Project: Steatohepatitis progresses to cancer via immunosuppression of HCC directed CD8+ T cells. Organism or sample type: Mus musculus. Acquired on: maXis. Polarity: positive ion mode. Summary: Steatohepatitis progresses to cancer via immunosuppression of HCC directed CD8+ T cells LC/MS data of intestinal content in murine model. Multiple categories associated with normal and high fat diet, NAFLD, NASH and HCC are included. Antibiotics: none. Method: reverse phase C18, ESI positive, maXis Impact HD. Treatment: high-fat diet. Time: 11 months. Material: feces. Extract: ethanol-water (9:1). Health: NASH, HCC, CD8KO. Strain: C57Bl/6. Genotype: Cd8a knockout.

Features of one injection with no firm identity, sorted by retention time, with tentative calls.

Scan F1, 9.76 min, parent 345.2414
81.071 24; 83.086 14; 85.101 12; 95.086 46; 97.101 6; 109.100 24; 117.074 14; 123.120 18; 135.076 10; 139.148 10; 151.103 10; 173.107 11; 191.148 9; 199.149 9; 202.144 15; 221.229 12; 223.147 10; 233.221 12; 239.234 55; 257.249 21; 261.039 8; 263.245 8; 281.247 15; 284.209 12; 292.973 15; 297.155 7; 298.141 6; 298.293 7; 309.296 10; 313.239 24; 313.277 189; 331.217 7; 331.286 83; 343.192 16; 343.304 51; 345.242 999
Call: Tentative composition C22H33O3+. This scan alone may not settle the call.

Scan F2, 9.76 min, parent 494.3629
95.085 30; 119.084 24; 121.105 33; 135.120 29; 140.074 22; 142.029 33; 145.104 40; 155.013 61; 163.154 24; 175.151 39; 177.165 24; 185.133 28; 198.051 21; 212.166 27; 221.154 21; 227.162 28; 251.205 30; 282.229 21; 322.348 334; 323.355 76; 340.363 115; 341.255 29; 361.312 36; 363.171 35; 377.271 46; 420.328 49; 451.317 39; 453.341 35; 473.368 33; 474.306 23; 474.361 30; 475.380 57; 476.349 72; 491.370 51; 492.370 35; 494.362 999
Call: Likely the lipid LPE O-20:1 (C25H52NO6P, [M+H]+).
Peak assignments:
95.085 C7H11+
177.165 C13H21+
185.133 C14H17+
212.166 C12H22NO2+
221.154 C14H21O2+
322.348 C22H44N+
361.312 C24H41O2+
420.328 C22H47NO4P+
451.317 C23H48O6P+
476.349 C25H51NO5P+
494.362 precursor

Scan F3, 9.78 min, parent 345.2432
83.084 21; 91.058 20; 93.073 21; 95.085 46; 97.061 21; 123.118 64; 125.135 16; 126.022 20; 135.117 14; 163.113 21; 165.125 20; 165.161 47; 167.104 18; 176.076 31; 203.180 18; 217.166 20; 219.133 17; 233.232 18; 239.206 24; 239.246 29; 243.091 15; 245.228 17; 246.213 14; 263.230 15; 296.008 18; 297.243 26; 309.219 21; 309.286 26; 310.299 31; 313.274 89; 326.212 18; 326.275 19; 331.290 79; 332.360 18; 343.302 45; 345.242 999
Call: Tentative composition C22H33O3+. This scan alone may not settle the call.

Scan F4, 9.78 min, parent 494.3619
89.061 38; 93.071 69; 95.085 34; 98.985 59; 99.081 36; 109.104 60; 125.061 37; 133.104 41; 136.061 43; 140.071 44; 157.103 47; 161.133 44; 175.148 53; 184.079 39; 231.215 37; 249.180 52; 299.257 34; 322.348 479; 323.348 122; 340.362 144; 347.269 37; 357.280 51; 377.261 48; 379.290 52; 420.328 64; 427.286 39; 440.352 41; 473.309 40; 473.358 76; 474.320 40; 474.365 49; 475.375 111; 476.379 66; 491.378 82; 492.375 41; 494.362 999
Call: Tentatively the lipid LPE O-20:1 (C25H52NO6P, [M+H]+).
Peak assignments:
93.071 C7H9+
95.085 C7H11+
98.985 H4O4P+
99.081 C6H11O+
125.061 C7H9O2+
140.071 C7H10NO2+
157.103 C12H13+
161.133 C12H17+
175.148 C13H19+
322.348 C22H44N+
340.362 C22H46NO+
357.280 C24H37O2+
420.328 C22H47NO4P+
440.352 C22H51NO5P+
494.362 precursor

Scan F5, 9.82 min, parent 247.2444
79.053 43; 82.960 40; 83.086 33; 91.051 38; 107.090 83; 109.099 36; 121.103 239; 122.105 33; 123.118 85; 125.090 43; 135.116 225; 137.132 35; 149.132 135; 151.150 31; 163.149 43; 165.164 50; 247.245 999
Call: Tentative composition C18H31+.
Peak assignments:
83.086 C6H11+
121.103 C9H13+
123.118 C9H15+
135.116 C10H15+
137.132 C10H17+
151.150 C11H19+
163.149 C12H19+
165.164 C12H21+
247.245 precursor

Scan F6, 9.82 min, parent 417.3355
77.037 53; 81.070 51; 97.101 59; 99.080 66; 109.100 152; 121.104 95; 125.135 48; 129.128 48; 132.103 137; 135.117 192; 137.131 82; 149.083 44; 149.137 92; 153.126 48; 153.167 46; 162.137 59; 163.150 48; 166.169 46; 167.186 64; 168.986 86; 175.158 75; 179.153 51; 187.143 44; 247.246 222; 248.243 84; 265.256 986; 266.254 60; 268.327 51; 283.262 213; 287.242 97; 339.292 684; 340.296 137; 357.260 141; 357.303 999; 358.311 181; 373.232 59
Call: Small ions: 97.101 C7H13+, 81.070 C6H9+. Formula candidates: C22H45N2O5+ (50% of fragment height). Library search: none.

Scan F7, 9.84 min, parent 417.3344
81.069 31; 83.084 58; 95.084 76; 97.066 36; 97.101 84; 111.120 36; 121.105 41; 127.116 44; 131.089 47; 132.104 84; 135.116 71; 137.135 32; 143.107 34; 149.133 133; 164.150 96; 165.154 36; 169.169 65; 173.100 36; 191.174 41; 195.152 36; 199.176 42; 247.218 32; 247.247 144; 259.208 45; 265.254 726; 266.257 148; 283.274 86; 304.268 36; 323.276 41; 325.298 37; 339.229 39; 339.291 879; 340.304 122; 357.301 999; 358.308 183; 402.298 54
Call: Small ions: 97.101 C7H13+. Formula candidates: C22H45N2O5+ (57% of fragment height). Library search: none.

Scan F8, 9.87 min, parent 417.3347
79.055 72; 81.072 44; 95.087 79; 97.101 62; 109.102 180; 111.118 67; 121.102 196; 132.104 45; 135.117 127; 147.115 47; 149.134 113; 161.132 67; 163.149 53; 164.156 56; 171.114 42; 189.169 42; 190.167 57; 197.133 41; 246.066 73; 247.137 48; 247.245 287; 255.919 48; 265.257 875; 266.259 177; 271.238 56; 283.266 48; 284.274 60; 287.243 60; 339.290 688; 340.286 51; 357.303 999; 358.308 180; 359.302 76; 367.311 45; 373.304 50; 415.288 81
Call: Losses from the precursor: C6H6 to 339.290. Small ions: 163.149 C12H19+, 149.134 C11H17+, 121.102 C9H13+, 111.118 C8H15+, 109.102 C8H13+, 97.101 C7H13+, 95.087 C7H11+, 79.055 C6H7+. Formula: undetermined. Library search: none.
